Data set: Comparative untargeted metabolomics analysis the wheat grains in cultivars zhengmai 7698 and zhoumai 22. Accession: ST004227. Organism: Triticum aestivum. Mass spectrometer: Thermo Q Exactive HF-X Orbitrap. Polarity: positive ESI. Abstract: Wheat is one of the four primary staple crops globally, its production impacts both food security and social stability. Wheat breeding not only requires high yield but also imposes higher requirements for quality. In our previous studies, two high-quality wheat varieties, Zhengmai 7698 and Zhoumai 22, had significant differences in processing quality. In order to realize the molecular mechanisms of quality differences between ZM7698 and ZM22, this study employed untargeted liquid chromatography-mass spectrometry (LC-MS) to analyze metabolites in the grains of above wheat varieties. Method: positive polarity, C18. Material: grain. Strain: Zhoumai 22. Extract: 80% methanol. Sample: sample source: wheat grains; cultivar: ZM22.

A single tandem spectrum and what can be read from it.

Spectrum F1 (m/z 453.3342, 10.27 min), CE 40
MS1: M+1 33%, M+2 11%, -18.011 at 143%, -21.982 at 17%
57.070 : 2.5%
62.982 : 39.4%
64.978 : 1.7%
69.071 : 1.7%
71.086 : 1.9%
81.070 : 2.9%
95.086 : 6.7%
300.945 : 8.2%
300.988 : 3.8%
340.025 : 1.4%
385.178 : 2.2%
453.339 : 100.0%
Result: By mass alone: 95.086 C7H11+, 81.070 C6H9+, 57.070 C4H9+. No formula scored well. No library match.
